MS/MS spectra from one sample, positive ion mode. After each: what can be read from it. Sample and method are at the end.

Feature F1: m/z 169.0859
peaks = [(79.0548, 140, "C6H7+"), (81.0704, 287, "C6H9+"), (83.0496, 75, "C5H7O+"), (83.0860, 54, "C6H11+"), (88.9530, 90), (89.0713, 80), (93.0701, 69, "C7H9+"), (95.0860, 549, "C7H11+"), (97.0654, 61, "C6H9O+"), (98.9847, 63), (100.0248, 72), (100.1125, 332), (105.0703, 96, "C8H9+"), (107.0859, 120, "C8H11+"), (107.9603, 62), (109.0651, 323, "C7H9O+"), (111.0444, 156, "C6H7O2+"), (118.0350, 155), (123.0806, 999, "C8H11O+"), (124.0840, 91), (124.1121, 124), (125.0598, 135, "C7H9O2+"), (125.0961, 97, "C8H13O+"), (125.1074, 227), (128.0194, 328), (128.9711, 144), (130.0080, 72), (136.0456, 66), (140.1308, 94), (146.0298, 261), (146.9815, 111), (147.0248, 56), (148.0185, 100), (150.9790, 81), (151.0752, 165, "C9H11O2+"), (169.0857, 173, "C9H13O3+ (precursor)")]
Call: C9H13O3+; most likely C9H12O3 as [M+H]+. No structure assigned. tR 1.7 min.

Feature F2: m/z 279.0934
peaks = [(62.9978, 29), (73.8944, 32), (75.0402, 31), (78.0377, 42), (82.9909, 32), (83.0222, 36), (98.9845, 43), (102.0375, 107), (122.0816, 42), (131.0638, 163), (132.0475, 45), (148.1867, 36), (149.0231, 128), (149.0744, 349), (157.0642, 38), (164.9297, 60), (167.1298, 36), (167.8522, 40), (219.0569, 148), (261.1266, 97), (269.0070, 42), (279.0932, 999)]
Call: The ion is C18H16OP+. This scan alone may not settle the call. tR 1.8 min.

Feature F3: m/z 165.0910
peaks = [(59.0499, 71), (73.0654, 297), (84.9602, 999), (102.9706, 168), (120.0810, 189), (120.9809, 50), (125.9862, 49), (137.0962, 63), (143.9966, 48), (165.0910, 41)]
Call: Small ions: 137.0962 C9H13O+, 120.0810 C8H10N+. No confident formula. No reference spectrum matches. tR 1.8 min.

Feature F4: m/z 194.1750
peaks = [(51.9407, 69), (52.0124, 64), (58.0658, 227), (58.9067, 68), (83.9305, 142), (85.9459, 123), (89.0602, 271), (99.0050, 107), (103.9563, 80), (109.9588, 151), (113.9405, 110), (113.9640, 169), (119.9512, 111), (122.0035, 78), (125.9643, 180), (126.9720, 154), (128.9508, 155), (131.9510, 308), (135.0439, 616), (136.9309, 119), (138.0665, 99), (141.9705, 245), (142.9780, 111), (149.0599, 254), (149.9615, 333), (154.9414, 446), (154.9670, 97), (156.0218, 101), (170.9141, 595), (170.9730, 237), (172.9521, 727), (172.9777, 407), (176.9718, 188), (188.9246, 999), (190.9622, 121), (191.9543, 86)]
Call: Likely inorganic or metal-containing ion. tR 1.8 min.

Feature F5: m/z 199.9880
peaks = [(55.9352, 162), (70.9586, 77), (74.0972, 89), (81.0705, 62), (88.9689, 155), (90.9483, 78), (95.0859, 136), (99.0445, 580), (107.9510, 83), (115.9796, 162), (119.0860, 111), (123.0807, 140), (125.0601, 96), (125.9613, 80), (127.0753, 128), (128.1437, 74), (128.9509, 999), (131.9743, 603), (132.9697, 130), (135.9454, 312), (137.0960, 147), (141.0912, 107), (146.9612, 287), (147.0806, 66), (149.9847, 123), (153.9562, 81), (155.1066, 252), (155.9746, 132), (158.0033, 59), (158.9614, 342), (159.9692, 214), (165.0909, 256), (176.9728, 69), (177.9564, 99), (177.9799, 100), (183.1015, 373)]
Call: Likely iron adduct ion: FeC5H8N2O3+. tR 1.8 min.

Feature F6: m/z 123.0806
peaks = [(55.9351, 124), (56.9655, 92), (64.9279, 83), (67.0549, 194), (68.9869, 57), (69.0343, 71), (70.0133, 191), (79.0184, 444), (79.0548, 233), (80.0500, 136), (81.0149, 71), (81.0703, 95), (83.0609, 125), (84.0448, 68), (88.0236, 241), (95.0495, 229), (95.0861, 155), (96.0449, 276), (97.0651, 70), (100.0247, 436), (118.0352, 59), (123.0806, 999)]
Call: C8H11O+; most likely C8H10O as [M+H]+. No structure assigned. tR 1.8 min.

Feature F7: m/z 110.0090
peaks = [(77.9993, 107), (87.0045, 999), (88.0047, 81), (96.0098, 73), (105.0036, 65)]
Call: Likely magnesium adduct ion: MgC3H4NO2+. tR 1.8 min.

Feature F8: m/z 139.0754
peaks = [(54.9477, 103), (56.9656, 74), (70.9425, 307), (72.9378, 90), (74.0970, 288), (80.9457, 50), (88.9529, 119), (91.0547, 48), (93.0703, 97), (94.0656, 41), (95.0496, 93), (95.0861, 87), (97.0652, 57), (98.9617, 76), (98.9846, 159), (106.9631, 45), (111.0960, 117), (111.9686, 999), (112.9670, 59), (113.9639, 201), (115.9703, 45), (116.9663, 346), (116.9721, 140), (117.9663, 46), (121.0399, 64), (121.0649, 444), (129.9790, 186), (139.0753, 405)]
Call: Best ion formula, uncertain: C8H11O2+. This scan alone may not settle the call. Much of the strong signal is not assigned to this ion. tR 1.9 min.

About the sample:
Organism or sample type: Homo sapiens
Instrument: Q Exactive
Study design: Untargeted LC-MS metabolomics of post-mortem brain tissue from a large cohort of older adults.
Material: brain tissue
Title: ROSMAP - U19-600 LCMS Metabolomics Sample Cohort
